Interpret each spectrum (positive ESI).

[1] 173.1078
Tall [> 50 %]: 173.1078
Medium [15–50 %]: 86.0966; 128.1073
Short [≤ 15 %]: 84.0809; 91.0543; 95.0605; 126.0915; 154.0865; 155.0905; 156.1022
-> Best ion formula, uncertain: C11H13N2+. Eluted at 94 s.

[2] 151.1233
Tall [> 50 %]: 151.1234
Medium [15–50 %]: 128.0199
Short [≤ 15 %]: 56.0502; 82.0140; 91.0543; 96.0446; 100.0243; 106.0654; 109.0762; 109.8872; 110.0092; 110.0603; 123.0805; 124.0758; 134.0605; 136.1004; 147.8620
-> Best ion formula, uncertain: C9H15N2+. A better scan would help confirm this. Eluted at 95 s.

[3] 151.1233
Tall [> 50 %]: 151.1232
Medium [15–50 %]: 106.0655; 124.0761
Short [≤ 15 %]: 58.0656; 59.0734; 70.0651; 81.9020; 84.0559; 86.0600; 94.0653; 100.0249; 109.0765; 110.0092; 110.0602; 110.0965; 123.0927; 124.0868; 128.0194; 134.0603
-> Best ion formula, uncertain: C9H15N2+. Eluted at 95 s.

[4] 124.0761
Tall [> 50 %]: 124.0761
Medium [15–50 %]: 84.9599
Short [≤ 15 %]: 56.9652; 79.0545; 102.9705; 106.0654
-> C7H10NO+; most likely C7H9NO as [M+H]+. No structure assigned. Eluted at 96 s.

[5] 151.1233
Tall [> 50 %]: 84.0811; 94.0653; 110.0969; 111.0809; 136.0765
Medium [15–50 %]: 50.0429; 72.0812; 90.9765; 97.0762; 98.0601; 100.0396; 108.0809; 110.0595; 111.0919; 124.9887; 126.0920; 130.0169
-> Best ion formula, uncertain: C9H15N2+. Some main peaks are unassigned, so the spectrum may be mixed. Eluted at 95 s.

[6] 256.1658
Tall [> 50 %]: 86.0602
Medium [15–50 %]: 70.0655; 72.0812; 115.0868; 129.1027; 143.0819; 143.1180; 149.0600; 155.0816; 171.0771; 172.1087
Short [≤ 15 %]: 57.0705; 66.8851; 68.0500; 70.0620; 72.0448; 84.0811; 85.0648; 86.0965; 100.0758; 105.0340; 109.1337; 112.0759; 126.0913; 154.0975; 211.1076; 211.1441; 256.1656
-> Best ion formula, uncertain: C12H22N3O3+. Eluted at 93 s.
Peaks:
- 57.0705: C4H9+
- 68.0500: C4H6N+
- 70.0655: C4H8N+
- 72.0448: C3H6NO+
- 72.0812: C4H10N+
- 84.0811: C5H10N+
- 85.0648: C5H9O+
- 86.0602: C4H8NO+
- 86.0965: C5H12N+
- 100.0758: C5H10NO+
- 105.0340: C7H5O+
- 112.0759: C6H10NO+
- 115.0868: C5H11N2O+
- 126.0913: C7H12NO+
- 129.1027: C6H13N2O+
- 143.0819: C6H11N2O2+
- 143.1180: C7H15N2O+
- 149.0600: C9H9O2+
- 154.0975: C7H12N3O+
- 155.0816: C7H11N2O2+
- 171.0771: C7H11N2O3+
- 172.1087: C7H14N3O2+
- 211.1076: C10H15N2O3+
- 211.1441: C11H19N2O2+
- 256.1656: C12H22N3O3+ (precursor)

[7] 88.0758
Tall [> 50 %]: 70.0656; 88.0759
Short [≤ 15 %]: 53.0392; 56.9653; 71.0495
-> C4H10NO+; most likely C4H9NO as [M+H]+. No structure assigned. A better scan would help confirm this. Eluted at 97 s.
Chance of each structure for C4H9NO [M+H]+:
- 3-iminobutan-2-ol, CC(=N)C(C)O: 0.12
- 4-iminobutan-2-ol, CC(O)CC=N: 0.07
- 4-iminobutan-1-ol, N=CCCCO: 0.05
- other: 0.76
Peaks:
- 53.0392: C4H5+
- 70.0656: C4H8N+
- 71.0495: C4H7O+
- 88.0759: C4H10NO+ (precursor)

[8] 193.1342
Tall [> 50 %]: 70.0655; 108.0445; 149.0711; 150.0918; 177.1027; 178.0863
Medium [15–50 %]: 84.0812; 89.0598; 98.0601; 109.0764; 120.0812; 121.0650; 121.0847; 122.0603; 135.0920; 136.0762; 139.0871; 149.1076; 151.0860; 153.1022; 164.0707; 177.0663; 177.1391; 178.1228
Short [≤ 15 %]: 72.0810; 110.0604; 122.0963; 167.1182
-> C11H17N2O+; most likely C11H16N2O as [M+H]+. No structure assigned. A better scan would help confirm this. Eluted at 95 s.
Peaks:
- 70.0655: C4H8N+
- 72.0810: C4H10N+
- 84.0812: C5H10N+
- 98.0601: C5H8NO+
- 108.0445: C6H6NO+
- 109.0764: C6H9N2+
- 110.0604: C6H8NO+
- 120.0812: C8H10N+
- 121.0650: C8H9O+
- 122.0603: C7H8NO+
- 122.0963: C8H12N+
- 135.0920: C8H11N2+
- 136.0762: C8H10NO+
- 139.0871: C7H11N2O+
- 149.0711: C8H9N2O+
- 149.1076: C9H13N2+
- 150.0918: C9H12NO+
- 151.0860: C8H11N2O+
- 153.1022: C8H13N2O+
- 167.1182: C9H15N2O+
- 177.1027: C10H13N2O+

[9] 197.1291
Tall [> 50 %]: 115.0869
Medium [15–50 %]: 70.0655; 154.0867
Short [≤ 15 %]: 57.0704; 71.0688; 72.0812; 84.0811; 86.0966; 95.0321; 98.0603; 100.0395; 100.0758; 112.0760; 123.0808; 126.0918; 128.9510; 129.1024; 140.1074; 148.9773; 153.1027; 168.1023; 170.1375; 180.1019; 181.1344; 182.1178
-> Best ion formula, uncertain: C10H17N2O2+. Eluted at 95 s.
Peaks:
- 57.0704: C4H9+
- 70.0655: C4H8N+
- 72.0812: C4H10N+
- 84.0811: C5H10N+
- 86.0966: C5H12N+
- 98.0603: C5H8NO+
- 100.0395: C4H6NO2+
- 100.0758: C5H10NO+
- 112.0760: C6H10NO+
- 115.0869: C5H11N2O+
- 123.0808: C8H11O+
- 126.0918: C7H12NO+
- 129.1024: C6H13N2O+
- 140.1074: C8H14NO+
- 153.1027: C8H13N2O+
- 154.0867: C8H12NO2+
- 168.1023: C9H14NO2+
- 180.1019: C10H14NO2+

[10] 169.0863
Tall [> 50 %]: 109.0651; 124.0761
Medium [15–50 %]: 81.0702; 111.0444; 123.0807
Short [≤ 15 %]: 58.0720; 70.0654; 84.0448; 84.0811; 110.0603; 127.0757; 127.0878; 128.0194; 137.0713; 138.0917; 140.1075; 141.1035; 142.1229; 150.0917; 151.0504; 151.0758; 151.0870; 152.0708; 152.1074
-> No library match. No formula scored well. Losses from the precursor: H2O to 151.0758, C2H2O to 127.0757, CH2O2 to 123.0807, C2H4O2 to 109.0651. Low-mass fragments fit 151.0758 C9H11O2+, 137.0713 C7H9N2O+, 127.0757 C7H11O2+, 124.0761 C7H10NO+, 123.0807 C8H11O+, 111.0444 C6H7O2+, 110.0603 C6H8NO+, 109.0651 C7H9O+, 81.0702 C6H9+. Eluted at 94 s.

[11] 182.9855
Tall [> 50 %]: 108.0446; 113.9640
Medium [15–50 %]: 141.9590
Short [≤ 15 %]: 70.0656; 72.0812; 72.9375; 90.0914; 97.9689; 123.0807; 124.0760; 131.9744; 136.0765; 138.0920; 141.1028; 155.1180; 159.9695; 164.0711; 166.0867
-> Probably not a sample metabolite as such: iron adduct ion, FeC5H7N2O2+. Eluted at 92 s.

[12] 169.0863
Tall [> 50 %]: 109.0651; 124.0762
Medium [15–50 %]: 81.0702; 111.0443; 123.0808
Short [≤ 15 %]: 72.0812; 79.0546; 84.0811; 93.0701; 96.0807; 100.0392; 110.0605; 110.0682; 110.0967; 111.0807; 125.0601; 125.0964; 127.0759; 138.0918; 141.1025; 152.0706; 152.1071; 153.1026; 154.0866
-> C9H13O3+; most likely C9H12O3 as [M+H]+. No structure assigned. Eluted at 95 s.
Peaks:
- 79.0546: C6H7+
- 81.0702: C6H9+
- 93.0701: C7H9+
- 109.0651: C7H9O+
- 111.0443: C6H7O2+
- 111.0807: C7H11O+
- 123.0808: C8H11O+
- 125.0601: C7H9O2+
- 125.0964: C8H13O+
- 127.0759: C7H11O2+

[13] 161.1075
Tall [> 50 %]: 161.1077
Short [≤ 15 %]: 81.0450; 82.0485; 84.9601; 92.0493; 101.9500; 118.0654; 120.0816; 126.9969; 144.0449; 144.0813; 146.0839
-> C10H13N2+; most likely C10H12N2 as [M+H]+. No structure assigned. Eluted at 92 s.
Chance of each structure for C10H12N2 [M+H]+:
- 4-(5-methyl-3-pyridinyl)but-3-yn-2-amine, Cc1cncc(C#CC(C)N)c1: 0.11
- other: 0.89
Peaks:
- 81.0450: C4H5N2+
- 92.0493: C6H6N+
- 118.0654: C8H8N+
- 120.0816: C8H10N+
- 144.0813: C10H10N+
- 146.0839: C9H10N2+•
- 161.1077: C10H13N2+ (precursor)

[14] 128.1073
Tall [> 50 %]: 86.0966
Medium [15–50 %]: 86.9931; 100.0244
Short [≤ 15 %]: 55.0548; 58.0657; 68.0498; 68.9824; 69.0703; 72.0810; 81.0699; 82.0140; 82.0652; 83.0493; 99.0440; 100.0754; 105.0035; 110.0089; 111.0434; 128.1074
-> C7H14NO+; most likely C7H13NO as [M+H]+. No structure assigned. Eluted at 94 s.
Peaks:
- 55.0548: C4H7+
- 58.0657: C3H8N+
- 68.0498: C4H6N+
- 69.0703: C5H9+
- 72.0810: C4H10N+
- 81.0699: C6H9+
- 82.0652: C5H8N+
- 83.0493: C5H7O+
- 86.0966: C5H12N+
- 100.0754: C5H10NO+
- 128.1074: C7H14NO+ (precursor)

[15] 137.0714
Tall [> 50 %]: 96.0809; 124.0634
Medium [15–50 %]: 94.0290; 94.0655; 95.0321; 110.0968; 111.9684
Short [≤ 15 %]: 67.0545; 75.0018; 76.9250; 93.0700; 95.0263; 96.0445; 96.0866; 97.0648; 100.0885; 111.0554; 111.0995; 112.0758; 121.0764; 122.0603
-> Best ion formula, uncertain: C7H9N2O+. Some main peaks are unassigned, so the spectrum may be mixed. Eluted at 94 s.

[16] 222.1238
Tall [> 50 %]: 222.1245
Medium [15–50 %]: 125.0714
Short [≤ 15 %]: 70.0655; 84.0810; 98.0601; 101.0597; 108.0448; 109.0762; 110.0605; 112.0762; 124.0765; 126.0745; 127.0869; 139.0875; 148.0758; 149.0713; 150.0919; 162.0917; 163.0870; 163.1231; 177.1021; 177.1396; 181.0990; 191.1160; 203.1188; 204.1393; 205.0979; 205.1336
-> C11H16N3O2+; most likely C11H15N3O2 as [M+H]+. No structure assigned. Eluted at 97 s.
Peaks:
- 70.0655: C4H8N+
- 84.0810: C5H10N+
- 98.0601: C5H8NO+
- 101.0597: C5H9O2+
- 108.0448: C6H6NO+
- 109.0762: C6H9N2+
- 110.0605: C6H8NO+
- 112.0762: C6H10NO+
- 124.0765: C7H10NO+
- 125.0714: C6H9N2O+
- 127.0869: C6H11N2O+
- 139.0875: C7H11N2O+
- 148.0758: C9H10NO+
- 149.0713: C8H9N2O+
- 150.0919: C9H12NO+
- 162.0917: C10H12NO+
- 163.0870: C9H11N2O+
- 163.1231: C10H15N2+
- 177.1021: C10H13N2O+
- 205.0979: C11H13N2O2+
- 222.1245: C11H16N3O2+ (precursor)

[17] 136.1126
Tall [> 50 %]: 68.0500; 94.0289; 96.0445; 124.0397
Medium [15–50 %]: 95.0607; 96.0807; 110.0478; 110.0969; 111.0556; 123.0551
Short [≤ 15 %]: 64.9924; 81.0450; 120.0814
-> Ion formula C9H14N+; adduct and structure open. A better scan would help confirm this. Some main peaks are unassigned, so the spectrum may be mixed. Eluted at 96 s.

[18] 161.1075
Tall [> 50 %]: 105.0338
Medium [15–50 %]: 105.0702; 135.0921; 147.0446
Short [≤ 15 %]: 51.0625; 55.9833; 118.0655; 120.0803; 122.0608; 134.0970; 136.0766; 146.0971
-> Best ion formula, uncertain: C10H13N2+. A better scan would help confirm this. Some main peaks are unassigned, so the spectrum may be mixed. Eluted at 92 s.

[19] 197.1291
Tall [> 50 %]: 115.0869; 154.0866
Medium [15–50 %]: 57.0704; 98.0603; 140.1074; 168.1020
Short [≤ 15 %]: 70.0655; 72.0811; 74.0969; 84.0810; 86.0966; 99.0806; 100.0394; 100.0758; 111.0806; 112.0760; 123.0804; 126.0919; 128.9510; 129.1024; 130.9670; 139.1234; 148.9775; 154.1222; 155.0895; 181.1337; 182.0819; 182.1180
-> Best ion formula, uncertain: C10H17N2O2+. Eluted at 93 s.
Peaks:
- 57.0704: C4H9+
- 70.0655: C4H8N+
- 72.0811: C4H10N+
- 74.0969: C4H12N+
- 84.0810: C5H10N+
- 86.0966: C5H12N+
- 98.0603: C5H8NO+
- 99.0806: C6H11O+
- 100.0394: C4H6NO2+
- 100.0758: C5H10NO+
- 111.0806: C7H11O+
- 112.0760: C6H10NO+
- 115.0869: C5H11N2O+
- 123.0804: C8H11O+
- 126.0919: C7H12NO+
- 129.1024: C6H13N2O+
- 139.1234: C8H15N2+
- 140.1074: C8H14NO+
- 154.0866: C8H12NO2+
- 154.1222: C9H16NO+
- 168.1020: C9H14NO2+

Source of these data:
Source: Homo sapiens
Mass spectrometer: Q Exactive
Method: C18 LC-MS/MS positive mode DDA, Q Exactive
Treatment: hydrogen peroxide bleaching
Material: tooth crown (enamel and dentin)
Dataset: phase 3 300 human teeth samples
